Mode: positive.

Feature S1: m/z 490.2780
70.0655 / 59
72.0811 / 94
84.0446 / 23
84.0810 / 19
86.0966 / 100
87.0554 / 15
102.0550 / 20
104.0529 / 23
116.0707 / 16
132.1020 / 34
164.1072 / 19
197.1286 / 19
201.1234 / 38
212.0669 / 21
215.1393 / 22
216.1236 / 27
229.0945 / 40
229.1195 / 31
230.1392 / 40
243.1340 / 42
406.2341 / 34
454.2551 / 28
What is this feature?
Fragments with one fitting formula: 116.0707 C5H10NO2+, 102.0550 C4H8NO2+, 87.0554 C3H7N2O+, 86.0966 C5H12N+, 84.0810 C5H10N+, 84.0446 C4H6NO+, 72.0811 C4H10N+, 70.0655 C4H8N+. tR 114 s.

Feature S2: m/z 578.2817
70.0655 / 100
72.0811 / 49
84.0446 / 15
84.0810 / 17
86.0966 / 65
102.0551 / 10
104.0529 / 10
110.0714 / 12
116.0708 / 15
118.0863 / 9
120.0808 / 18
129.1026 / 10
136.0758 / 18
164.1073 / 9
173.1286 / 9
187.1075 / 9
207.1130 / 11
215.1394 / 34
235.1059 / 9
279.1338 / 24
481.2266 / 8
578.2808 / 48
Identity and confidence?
Ion C25H41N5NaO9+, likely [M+Na]+ of C25H41N5O9; structure open. A better scan would help confirm this. Estimated probability 0.82. tR 114 s.
Annotated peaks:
- 70.0655 C4H8N+
- 72.0811 C4H10N+
- 84.0446 C4H6NO+
- 84.0810 C5H10N+
- 86.0966 C5H12N+
- 102.0551 C4H8NO2+
- 110.0714 C5H8N3+
- 116.0708 C5H10NO2+
- 118.0863 C5H12NO2+
- 129.1026 C6H13N2O+
- 136.0758 C8H10NO+
- 164.1073 C10H14NO+
- 173.1286 C8H17N2O2+
- 187.1075 C8H15N2O3+
- 207.1130 C11H15N2O2+
- 215.1394 C10H19N2O3+
- 235.1059 C10H16N2NaO3+
- 279.1338 C14H19N2O4+
- 481.2266 C20H34N4NaO8+ (C5H7NO lost)
- 578.2808 C25H41N5NaO9+ (precursor)

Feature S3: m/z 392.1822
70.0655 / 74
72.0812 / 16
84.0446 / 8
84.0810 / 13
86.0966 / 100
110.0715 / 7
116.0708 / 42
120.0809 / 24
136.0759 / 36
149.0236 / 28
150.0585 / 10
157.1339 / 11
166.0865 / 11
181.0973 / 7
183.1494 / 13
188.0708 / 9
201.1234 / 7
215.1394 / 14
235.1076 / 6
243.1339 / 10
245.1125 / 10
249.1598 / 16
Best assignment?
Tentative composition C16H30N3O6S+. Estimated probability 0.78. tR 115 s.
Annotated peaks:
- 70.0655 C4H8N+
- 72.0812 C4H10N+
- 84.0446 C4H6NO+
- 84.0810 C5H10N+
- 86.0966 C5H12N+
- 110.0715 C5H8N3+
- 116.0708 C5H10NO2+
- 136.0759 C8H10NO+
- 149.0236 C8H5O3+
- 150.0585 C5H12NO2S+
- 157.1339 C8H17N2O+
- 166.0865 C9H12NO2+
- 181.0973 C9H13N2O2+
- 183.1494 C10H19N2O+
- 188.0708 C11H10NO2+
- 201.1234 C9H17N2O3+
- 215.1394 C10H19N2O3+
- 243.1339 C11H19N2O4+
- 249.1598 C14H21N2O2+

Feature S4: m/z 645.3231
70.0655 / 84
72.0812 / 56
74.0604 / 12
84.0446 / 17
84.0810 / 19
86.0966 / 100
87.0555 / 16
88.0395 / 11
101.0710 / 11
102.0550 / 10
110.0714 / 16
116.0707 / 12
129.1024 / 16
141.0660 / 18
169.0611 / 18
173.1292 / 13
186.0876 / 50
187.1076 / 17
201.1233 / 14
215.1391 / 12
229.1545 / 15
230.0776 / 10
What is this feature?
Fragments with one fitting formula: 141.0660 C6H9N2O2+, 116.0707 C5H10NO2+, 102.0550 C4H8NO2+, 101.0710 C4H9N2O+, 88.0395 C3H6NO2+, 87.0555 C3H7N2O+, 86.0966 C5H12N+, 84.0810 C5H10N+, 84.0446 C4H6NO+, 74.0604 C3H8NO+, 72.0812 C4H10N+, 70.0655 C4H8N+. tR 115 s.

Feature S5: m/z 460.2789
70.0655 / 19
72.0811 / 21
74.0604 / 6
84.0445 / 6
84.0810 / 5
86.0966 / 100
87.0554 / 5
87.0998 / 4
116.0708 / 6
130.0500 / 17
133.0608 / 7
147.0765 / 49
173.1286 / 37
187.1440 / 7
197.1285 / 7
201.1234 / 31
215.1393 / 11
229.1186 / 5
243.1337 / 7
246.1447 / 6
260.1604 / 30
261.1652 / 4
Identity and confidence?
Ion C20H38N5O7+, likely [M+H]+ of C20H37N5O7; structure open. A better scan would help confirm this. Estimated probability 0.85. tR 116 s.
Annotated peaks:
- 70.0655 C4H8N+
- 72.0811 C4H10N+
- 74.0604 C3H8NO+
- 84.0445 C4H6NO+
- 84.0810 C5H10N+
- 86.0966 C5H12N+
- 87.0554 C3H7N2O+
- 116.0708 C5H10NO2+
- 130.0500 C5H8NO3+
- 133.0608 C4H9N2O3+
- 147.0765 C5H11N2O3+
- 173.1286 C8H17N2O2+
- 187.1440 C9H19N2O2+
- 197.1285 C10H17N2O2+
- 201.1234 C9H17N2O3+
- 215.1393 C10H19N2O3+
- 229.1186 C10H17N2O4+
- 243.1337 C11H19N2O4+
- 246.1447 C10H20N3O4+
- 260.1604 C11H22N3O4+

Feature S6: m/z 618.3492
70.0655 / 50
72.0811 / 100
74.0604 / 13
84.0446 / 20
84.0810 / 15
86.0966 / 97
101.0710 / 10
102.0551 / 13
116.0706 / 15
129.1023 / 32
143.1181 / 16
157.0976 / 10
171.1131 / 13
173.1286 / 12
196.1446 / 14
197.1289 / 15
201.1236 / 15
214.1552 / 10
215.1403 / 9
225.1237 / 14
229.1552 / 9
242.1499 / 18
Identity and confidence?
Fragments with one fitting formula: 116.0706 C5H10NO2+, 102.0551 C4H8NO2+, 101.0710 C4H9N2O+, 86.0966 C5H12N+, 84.0810 C5H10N+, 84.0446 C4H6NO+, 74.0604 C3H8NO+, 72.0811 C4H10N+, 70.0655 C4H8N+. tR 117 s.

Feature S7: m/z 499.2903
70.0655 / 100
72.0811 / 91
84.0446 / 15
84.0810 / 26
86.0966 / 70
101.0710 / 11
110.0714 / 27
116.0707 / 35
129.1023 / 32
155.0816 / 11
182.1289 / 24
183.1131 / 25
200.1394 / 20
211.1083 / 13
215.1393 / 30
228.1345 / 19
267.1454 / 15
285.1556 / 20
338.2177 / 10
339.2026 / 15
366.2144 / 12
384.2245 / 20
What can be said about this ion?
Ion C22H39N6O7+, likely [M+H]+ of C22H38N6O7; structure open. Estimated probability 0.80. tR 117 s.
Ranked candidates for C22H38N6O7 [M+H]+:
- CC(C)C(NC(=O)C(N)CCC(N)=O)C(=O)NCC(=O)NC(C(=O)N1CCCC1C(=O)O)C(C)C (in silico) 0.11
- something else 0.89
Annotated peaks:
- 70.0655 C4H8N+
- 72.0811 C4H10N+
- 84.0446 C4H6NO+
- 84.0810 C5H10N+
- 86.0966 C5H12N+
- 101.0710 C4H9N2O+
- 110.0714 C5H8N3+
- 116.0707 C5H10NO2+
- 129.1023 C6H13N2O+
- 155.0816 C7H11N2O2+
- 182.1289 C9H16N3O+
- 183.1131 C9H15N2O2+
- 200.1394 C9H18N3O2+
- 211.1083 C10H15N2O3+
- 215.1393 C10H19N2O3+
- 228.1345 C10H18N3O3+
- 285.1556 C12H21N4O4+
- 339.2026 C16H27N4O4+
- 366.2144 C17H28N5O4+
- 384.2245 C17H30N5O5+

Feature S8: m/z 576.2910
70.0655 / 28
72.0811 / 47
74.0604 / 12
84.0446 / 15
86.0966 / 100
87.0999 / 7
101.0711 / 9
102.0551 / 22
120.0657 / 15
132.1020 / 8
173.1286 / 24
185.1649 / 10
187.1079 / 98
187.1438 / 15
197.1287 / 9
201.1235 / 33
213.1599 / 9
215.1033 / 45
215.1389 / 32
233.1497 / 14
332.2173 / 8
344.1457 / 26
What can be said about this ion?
Ion C24H42N5O11+, likely [M+H]+ of C24H41N5O11; structure open. A better scan would help confirm this. Estimated probability 0.86. tR 117 s.
Annotated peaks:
- 70.0655 C4H8N+
- 72.0811 C4H10N+
- 74.0604 C3H8NO+
- 84.0446 C4H6NO+
- 86.0966 C5H12N+
- 101.0711 C4H9N2O+
- 102.0551 C4H8NO2+
- 132.1020 C6H14NO2+
- 173.1286 C8H17N2O2+
- 185.1649 C10H21N2O+
- 187.1079 C8H15N2O3+
- 187.1438 C9H19N2O2+
- 197.1287 C10H17N2O2+
- 201.1235 C9H17N2O3+
- 213.1599 C11H21N2O2+
- 215.1033 C9H15N2O4+
- 215.1389 C10H19N2O3+
- 233.1497 C10H21N2O4+
- 332.2173 C15H30N3O5+
- 344.1457 C14H22N3O7+

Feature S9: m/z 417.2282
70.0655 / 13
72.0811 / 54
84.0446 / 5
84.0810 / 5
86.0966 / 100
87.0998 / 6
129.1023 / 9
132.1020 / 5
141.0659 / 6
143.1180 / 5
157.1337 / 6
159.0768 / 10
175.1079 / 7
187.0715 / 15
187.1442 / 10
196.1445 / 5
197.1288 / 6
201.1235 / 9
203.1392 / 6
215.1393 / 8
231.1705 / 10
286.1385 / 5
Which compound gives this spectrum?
Fragments with one fitting formula: 141.0659 C6H9N2O2+, 86.0966 C5H12N+, 84.0810 C5H10N+, 72.0811 C4H10N+, 70.0655 C4H8N+. tR 117 s.

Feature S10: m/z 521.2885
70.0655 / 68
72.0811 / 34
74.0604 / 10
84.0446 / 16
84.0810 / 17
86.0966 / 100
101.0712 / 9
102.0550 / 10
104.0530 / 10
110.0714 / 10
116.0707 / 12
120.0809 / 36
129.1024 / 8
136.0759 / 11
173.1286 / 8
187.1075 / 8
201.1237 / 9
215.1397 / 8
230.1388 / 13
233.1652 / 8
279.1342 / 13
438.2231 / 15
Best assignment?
Fragments with one fitting formula: 116.0707 C5H10NO2+, 102.0550 C4H8NO2+, 101.0712 C4H9N2O+, 86.0966 C5H12N+, 84.0810 C5H10N+, 84.0446 C4H6NO+, 74.0604 C3H8NO+, 72.0811 C4H10N+, 70.0655 C4H8N+. tR 118 s.

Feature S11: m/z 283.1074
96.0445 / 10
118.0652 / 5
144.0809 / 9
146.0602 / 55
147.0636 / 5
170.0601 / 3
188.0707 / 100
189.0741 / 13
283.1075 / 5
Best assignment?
Tentative composition C16H15N2O3+. A better scan would help confirm this. Estimated probability 0.89. tR 118 s.
Ranked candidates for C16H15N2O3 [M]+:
- O=C(O)C(Cc1c[nH]c2ccccc12)[n+]1cccc(O)c1 (in silico) 0.18
- something else 0.82
Annotated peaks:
- 96.0445 C5H6NO+
- 118.0652 C8H8N+
- 144.0809 C10H10N+
- 146.0602 C9H8NO+
- 188.0707 C11H10NO2+ (C5H5NO lost)
- 283.1075 C16H15N2O3+ (precursor)

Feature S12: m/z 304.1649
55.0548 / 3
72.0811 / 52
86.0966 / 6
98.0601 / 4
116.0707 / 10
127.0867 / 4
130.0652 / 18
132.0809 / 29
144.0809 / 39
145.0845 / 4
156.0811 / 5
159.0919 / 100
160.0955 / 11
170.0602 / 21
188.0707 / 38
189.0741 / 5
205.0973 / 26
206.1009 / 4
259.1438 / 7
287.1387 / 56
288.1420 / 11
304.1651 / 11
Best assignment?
[M+H]+ of C16H21N3O3; probably Val-trp, CC(C)C(N)C(=O)NC(Cc1c[nH]c2ccccc12)C(=O)O or a near isomer. Class: Carboxylic acids and derivatives. Estimated probability 0.74. tR 118 s.
Ranked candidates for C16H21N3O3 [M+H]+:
- Val-trp, CC(C)C(N)C(=O)NC(Cc1c[nH]c2ccccc12)C(=O)O 0.74
- tryptophylvaline, CC(C)C(NC(=O)C(N)Cc1c[nH]c2ccccc12)C(=O)O 0.04
- 2-(2-aminopentanoylamino)-3-(1H-indol-3-yl)propanoic acid, CCCC(N)C(=O)NC(Cc1c[nH]c2ccccc12)C(=O)O 0.03
- something else 0.19
Annotated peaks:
- 72.0811 C4H10N+
- 86.0966 C5H12N+
- 116.0707 C5H10NO2+
- 130.0652 C9H8N+
- 132.0809 C9H10N+
- 144.0809 C10H10N+
- 156.0811 C11H10N+
- 159.0919 C10H11N2+
- 170.0602 C11H8NO+
- 188.0707 C11H10NO2+
- 205.0973 C11H13N2O2+ (C5H9NO lost)
- 259.1438 C15H19N2O2+ (CH3NO lost)
- 287.1387 C16H19N2O3+ (NH3 lost)
- 304.1651 C16H22N3O3+ (precursor)

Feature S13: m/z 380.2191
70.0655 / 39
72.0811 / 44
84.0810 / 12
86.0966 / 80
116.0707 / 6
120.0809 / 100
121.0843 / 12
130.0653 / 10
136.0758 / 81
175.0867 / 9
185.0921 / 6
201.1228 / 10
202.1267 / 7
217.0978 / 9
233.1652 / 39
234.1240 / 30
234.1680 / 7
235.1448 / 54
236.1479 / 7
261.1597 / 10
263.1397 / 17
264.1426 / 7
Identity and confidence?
[M+H]+ of C19H29N3O5; a weak lead is Tyr-Val-Val, CC(C)C(NC(=O)C(NC(=O)C(N)Cc1ccc(O)cc1)C(C)C)C(=O)O or something close to it. Estimated probability 0.52. tR 118 s.
Ranked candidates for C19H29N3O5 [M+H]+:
- Tyr-Val-Val, CC(C)C(NC(=O)C(NC(=O)C(N)Cc1ccc(O)cc1)C(C)C)C(=O)O 0.35
- something else 0.65
Annotated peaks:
- 70.0655 C4H8N+
- 72.0811 C4H10N+
- 84.0810 C5H10N+
- 86.0966 C5H12N+
- 116.0707 C5H10NO2+
- 130.0653 C9H8N+
- 136.0758 C8H10NO+
- 175.0867 C10H11N2O+
- 185.0921 C8H13N2O3+
- 201.1228 C9H17N2O3+
- 217.0978 C12H13N2O2+
- 233.1652 C14H21N2O+
- 234.1240 C12H16N3O2+
- 235.1448 C13H19N2O2+
- 261.1597 C15H21N2O2+
- 263.1397 C14H19N2O3+

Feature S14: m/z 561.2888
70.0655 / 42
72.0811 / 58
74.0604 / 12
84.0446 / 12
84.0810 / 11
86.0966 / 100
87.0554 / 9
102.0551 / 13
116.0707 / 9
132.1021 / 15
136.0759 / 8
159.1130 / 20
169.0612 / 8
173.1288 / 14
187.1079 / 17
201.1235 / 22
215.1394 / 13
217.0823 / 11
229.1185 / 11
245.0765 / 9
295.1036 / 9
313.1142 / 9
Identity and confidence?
Ion C23H41N6O10+, likely [M+H]+ of C23H40N6O10; structure open. A better scan would help confirm this. Estimated probability 0.88. tR 118 s.
Annotated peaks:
- 70.0655 C4H8N+
- 72.0811 C4H10N+
- 74.0604 C3H8NO+
- 84.0446 C4H6NO+
- 84.0810 C5H10N+
- 86.0966 C5H12N+
- 87.0554 C3H7N2O+
- 102.0551 C4H8NO2+
- 116.0707 C5H10NO2+
- 132.1021 C6H14NO2+
- 136.0759 C8H10NO+
- 159.1130 C7H15N2O2+
- 169.0612 C7H9N2O3+
- 173.1288 C8H17N2O2+
- 187.1079 C8H15N2O3+
- 201.1235 C9H17N2O3+
- 215.1394 C10H19N2O3+
- 245.0765 C9H13N2O6+

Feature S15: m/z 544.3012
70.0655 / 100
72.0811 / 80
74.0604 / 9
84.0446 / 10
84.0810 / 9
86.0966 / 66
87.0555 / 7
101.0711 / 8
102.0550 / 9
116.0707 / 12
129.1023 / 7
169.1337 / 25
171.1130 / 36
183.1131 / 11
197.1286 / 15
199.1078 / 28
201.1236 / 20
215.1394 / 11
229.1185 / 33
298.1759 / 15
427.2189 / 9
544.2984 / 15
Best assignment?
Tentative composition C24H42N5O9+. A better scan would help confirm this. Estimated probability 0.52. tR 118 s.
Annotated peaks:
- 70.0655 C4H8N+
- 72.0811 C4H10N+
- 74.0604 C3H8NO+
- 84.0446 C4H6NO+
- 84.0810 C5H10N+
- 86.0966 C5H12N+
- 87.0555 C3H7N2O+
- 101.0711 C4H9N2O+
- 102.0550 C4H8NO2+
- 116.0707 C5H10NO2+
- 129.1023 C6H13N2O+
- 169.1337 C9H17N2O+
- 171.1130 C8H15N2O2+
- 183.1131 C9H15N2O2+
- 197.1286 C10H17N2O2+
- 199.1078 C9H15N2O3+
- 201.1236 C9H17N2O3+
- 215.1394 C10H19N2O3+
- 229.1185 C10H17N2O4+
- 298.1759 C14H24N3O4+
- 427.2189 C19H31N4O7+
- 544.2984 C24H42N5O9+ (precursor)

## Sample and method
Source: Mus musculus
Acquired on: Q Exactive
Preparation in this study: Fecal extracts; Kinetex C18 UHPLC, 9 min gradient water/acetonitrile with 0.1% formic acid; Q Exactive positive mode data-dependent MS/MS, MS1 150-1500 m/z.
Sample metadata: method: C18 UHPLC, Q Exactive, positive mode; strain: C57BL/6N; material: feces
Title: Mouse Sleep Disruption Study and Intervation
Keywords: Sleep Disruption
Repository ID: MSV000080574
